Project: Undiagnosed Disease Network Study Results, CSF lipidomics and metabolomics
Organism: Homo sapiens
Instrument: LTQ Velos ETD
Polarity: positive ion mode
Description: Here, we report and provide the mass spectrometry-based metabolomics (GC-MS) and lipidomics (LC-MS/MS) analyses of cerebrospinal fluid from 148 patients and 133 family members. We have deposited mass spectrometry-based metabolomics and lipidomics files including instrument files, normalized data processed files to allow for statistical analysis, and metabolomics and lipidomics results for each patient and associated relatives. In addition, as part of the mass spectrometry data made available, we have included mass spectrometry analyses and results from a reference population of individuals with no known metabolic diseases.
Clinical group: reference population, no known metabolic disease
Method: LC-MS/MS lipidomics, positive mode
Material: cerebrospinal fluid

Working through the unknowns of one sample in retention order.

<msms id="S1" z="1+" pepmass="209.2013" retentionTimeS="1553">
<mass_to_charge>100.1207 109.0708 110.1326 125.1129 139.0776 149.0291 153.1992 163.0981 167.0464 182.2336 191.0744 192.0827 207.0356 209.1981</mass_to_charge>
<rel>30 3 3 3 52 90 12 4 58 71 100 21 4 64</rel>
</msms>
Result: Composition C13H25N2+; not identified further. This scan alone may not settle the call. Some main peaks are unassigned, so the spectrum may be mixed.

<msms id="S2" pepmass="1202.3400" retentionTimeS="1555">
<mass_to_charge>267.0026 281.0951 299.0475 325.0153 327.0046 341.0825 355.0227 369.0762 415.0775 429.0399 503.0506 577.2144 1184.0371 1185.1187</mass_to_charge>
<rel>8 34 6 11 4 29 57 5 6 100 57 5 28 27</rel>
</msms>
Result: Reads as siloxane background ion. This scan alone may not settle the call. Estimated probability 0.91.

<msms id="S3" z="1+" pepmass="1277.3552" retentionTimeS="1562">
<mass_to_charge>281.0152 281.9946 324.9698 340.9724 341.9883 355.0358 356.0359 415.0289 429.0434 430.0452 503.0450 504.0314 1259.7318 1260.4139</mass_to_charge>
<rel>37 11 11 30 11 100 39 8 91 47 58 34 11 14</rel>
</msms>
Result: Reads as siloxane background ion. This scan alone may not settle the call. Estimated probability 0.93.

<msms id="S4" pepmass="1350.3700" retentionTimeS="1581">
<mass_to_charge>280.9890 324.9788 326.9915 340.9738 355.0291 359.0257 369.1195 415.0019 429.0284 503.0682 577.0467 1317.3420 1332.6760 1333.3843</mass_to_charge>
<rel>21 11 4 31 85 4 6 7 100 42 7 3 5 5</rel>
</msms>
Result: Reads as siloxane background ion. This scan alone may not settle the call. Estimated probability 0.93.

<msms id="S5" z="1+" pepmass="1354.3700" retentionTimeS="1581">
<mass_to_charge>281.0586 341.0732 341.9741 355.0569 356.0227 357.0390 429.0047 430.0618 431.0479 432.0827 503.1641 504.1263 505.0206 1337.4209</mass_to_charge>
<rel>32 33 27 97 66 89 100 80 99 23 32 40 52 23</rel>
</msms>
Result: Reads as siloxane background ion. This scan alone may not settle the call. Estimated probability 0.93.

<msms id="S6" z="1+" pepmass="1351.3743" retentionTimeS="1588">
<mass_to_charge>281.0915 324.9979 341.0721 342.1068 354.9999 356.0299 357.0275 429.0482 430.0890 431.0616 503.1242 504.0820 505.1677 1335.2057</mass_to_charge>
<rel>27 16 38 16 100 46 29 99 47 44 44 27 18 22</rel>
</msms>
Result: Reads as siloxane background ion. This scan alone may not settle the call. Estimated probability 0.93.

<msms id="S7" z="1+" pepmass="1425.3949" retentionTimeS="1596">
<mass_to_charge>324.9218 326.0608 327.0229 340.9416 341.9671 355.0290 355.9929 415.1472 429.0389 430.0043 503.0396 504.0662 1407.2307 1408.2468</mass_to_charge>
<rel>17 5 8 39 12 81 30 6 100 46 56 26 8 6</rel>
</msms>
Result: Reads as siloxane background ion. This scan alone may not settle the call. Estimated probability 0.93.

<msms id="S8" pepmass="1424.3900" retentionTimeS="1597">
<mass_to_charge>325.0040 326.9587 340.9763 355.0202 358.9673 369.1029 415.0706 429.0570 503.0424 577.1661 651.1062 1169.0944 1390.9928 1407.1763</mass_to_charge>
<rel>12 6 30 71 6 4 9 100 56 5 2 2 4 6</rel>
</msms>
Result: Reads as siloxane background ion. This scan alone may not settle the call. Estimated probability 0.93.

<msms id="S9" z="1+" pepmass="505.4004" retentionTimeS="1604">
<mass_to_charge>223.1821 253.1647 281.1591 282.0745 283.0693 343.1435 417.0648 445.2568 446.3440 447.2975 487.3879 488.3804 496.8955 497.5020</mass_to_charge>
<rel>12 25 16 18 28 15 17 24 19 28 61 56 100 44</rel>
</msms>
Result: Best ion formula, uncertain: C30H53N2O4+.

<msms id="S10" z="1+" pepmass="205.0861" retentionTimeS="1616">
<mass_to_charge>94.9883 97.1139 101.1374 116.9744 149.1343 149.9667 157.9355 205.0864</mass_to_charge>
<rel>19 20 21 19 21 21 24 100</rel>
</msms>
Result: Best ion formula, uncertain: C12H13O3+. This scan alone may not settle the call.

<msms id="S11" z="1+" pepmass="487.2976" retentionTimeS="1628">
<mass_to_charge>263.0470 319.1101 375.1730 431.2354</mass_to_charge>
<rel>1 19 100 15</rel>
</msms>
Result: Tentatively CC(C)(C)c1cc2c(c(C(C)(C)C)c1)OP(=O)(O)Oc1c(cc(C(C)(C)C)cc1C(C)(C)C)C2 (C29H43O4P, [M+H]+). Likely class: Organic phosphoric acids and derivatives. Estimated probability 0.54.
Structure candidates for C29H43O4P [M+H]+, most likely first: CC(C)(C)c1cc2c(c(C(C)(C)C)c1)OP(=O)(O)Oc1c(cc(C(C)(C)C)cc1C(C)(C)C)C2: 0.54; CC(C)(C)c1ccc2c(C(C)(C)C)c1Cc1c(C(C)(C)C)ccc(c1C(C)(C)C)OP(=O)(O)O2: 0.04; COP1(=O)Oc2c(cc(C(C)(C)C)cc2C(C)(C)C)-c2cc(C(C)(C)C)cc(C(C)(C)C)c2O1: 0.04; CC(C)(C)c1cc2c(c(C(C)(C)C)c1)Cc1c(cc(C(C)(C)C)cc1C(C)(C)C)OP(=O)(O)O2: 0.04; other: 0.34
Assigned peaks: 319.1101 C17H20O4P+; 375.1730 C21H28O4P+; 431.2354 C25H36O4P+ loss of C4H8

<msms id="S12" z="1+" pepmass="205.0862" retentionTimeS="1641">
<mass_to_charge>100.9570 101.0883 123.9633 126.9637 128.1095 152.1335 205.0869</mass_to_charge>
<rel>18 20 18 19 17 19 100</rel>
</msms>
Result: Composition C12H13O3+; not identified further. This scan alone may not settle the call.

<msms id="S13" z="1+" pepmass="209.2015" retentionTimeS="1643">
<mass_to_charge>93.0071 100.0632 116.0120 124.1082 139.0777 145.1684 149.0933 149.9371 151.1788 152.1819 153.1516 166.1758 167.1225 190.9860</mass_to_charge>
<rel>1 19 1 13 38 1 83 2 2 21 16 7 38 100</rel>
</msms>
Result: Composition C13H25N2+; not identified further. This scan alone may not settle the call. Some main peaks are unassigned, so the spectrum may be mixed.

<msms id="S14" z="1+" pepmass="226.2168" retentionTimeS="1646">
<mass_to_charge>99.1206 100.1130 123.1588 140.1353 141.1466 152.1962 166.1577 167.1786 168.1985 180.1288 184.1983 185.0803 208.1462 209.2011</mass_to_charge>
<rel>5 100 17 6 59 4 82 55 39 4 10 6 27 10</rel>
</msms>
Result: Ion C14H28NO+, likely [M+H]+ of C14H27NO; structure open.

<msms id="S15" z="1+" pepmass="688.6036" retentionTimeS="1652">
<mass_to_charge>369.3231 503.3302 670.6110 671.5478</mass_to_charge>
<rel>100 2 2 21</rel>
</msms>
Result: Best ion formula, uncertain: C47H78NO2+. This scan alone may not settle the call. Some main peaks are unassigned, so the spectrum may be mixed.

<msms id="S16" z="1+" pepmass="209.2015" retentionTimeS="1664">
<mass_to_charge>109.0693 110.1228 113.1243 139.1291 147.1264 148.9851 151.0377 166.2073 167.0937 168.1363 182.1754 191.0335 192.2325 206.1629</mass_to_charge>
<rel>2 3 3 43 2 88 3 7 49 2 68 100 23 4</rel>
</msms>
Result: Composition C13H25N2+; not identified further. This scan alone may not settle the call. Some main peaks are unassigned, so the spectrum may be mixed.

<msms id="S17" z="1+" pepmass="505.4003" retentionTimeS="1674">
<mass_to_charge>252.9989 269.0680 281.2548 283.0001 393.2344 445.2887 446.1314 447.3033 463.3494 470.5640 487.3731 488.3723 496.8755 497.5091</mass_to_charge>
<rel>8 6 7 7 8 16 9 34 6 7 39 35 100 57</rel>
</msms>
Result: Best ion formula, uncertain: C30H53N2O4+. This scan alone may not settle the call. Some main peaks are unassigned, so the spectrum may be mixed.

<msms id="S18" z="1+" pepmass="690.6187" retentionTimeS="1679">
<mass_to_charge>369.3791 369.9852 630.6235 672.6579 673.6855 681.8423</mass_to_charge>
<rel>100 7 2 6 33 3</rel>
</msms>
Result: Best ion formula, uncertain: C47H80NO2+. This scan alone may not settle the call. Some main peaks are unassigned, so the spectrum may be mixed.

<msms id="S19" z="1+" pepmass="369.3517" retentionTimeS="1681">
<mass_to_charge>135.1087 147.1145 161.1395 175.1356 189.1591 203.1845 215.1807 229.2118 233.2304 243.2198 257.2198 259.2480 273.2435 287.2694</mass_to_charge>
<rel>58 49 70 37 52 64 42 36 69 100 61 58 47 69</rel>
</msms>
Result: Best ion formula, uncertain: C27H45+. This scan alone may not settle the call. Some main peaks are unassigned, so the spectrum may be mixed.

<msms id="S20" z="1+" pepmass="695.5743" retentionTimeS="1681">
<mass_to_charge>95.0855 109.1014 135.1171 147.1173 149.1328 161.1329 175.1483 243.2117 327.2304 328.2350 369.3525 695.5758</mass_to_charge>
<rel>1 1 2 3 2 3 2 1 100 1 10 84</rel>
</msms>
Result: Probably CE 20:4, C47H76O2, as [M+Na]+. Estimated probability 0.80.

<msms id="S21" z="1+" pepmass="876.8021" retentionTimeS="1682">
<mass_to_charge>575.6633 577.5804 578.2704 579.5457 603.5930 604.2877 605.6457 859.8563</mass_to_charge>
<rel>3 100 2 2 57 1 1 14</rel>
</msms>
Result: Composition C55H106NO6+; not identified further. This scan alone may not settle the call. Estimated probability 0.97.

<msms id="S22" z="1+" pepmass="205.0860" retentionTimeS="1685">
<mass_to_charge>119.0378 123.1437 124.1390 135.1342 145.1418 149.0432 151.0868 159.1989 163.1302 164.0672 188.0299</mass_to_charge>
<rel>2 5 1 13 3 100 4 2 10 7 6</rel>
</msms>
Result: Best ion formula, uncertain: C12H13O3+. This scan alone may not settle the call. Some main peaks are unassigned, so the spectrum may be mixed.

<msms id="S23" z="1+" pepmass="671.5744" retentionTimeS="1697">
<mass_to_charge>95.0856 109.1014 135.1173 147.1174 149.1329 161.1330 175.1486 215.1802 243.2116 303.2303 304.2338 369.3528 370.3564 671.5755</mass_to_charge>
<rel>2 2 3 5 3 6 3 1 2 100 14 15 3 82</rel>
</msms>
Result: Tentatively the lipid CE 18:2 (C45H76O2, [M+Na]+). Estimated probability 0.57.
Assigned peaks: 147.1174 C11H15+; 161.1330 C12H17+; 671.5755 C45H76NaO2+ precursor

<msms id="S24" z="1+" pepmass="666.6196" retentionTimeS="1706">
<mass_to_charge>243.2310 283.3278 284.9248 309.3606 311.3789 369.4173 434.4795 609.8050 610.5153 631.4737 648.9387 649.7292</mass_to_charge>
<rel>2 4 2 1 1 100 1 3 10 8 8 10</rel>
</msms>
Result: Composition C45H80NO2+; not identified further. This scan alone may not settle the call. Some main peaks are unassigned, so the spectrum may be mixed.

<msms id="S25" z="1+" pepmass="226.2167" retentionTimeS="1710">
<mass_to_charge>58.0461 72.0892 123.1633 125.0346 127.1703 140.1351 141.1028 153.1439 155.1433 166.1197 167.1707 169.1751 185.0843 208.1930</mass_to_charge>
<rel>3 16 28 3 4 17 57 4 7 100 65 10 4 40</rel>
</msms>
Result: Best ion formula, uncertain: C14H28NO+. This scan alone may not settle the call. Some main peaks are unassigned, so the spectrum may be mixed.

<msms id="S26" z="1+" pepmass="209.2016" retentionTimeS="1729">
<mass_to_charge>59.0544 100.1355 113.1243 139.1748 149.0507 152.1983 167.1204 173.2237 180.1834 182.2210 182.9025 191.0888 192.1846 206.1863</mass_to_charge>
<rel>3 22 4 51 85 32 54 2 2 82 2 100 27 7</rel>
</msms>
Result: Best ion formula, uncertain: C13H25N2+. This scan alone may not settle the call. Some main peaks are unassigned, so the spectrum may be mixed.

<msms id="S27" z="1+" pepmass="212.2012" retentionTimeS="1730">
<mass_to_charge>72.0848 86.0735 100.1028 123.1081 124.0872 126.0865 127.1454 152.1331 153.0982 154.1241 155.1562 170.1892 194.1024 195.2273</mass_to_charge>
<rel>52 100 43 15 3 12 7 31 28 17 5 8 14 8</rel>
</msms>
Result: Best ion formula, uncertain: C13H26NO+. Some main peaks are unassigned, so the spectrum may be mixed.

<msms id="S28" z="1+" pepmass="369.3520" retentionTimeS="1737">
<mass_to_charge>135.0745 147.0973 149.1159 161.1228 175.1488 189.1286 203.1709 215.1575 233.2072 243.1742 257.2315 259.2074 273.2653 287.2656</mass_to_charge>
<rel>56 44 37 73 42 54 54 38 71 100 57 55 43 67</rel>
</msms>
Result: Best ion formula, uncertain: C27H45+. This scan alone may not settle the call. Some main peaks are unassigned, so the spectrum may be mixed.

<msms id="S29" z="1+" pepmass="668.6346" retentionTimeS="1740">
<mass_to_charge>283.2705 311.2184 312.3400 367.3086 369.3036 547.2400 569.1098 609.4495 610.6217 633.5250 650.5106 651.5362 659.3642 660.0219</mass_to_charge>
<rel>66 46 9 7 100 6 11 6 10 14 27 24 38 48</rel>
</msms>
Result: Composition C45H82NO2+; not identified further. This scan alone may not settle the call.
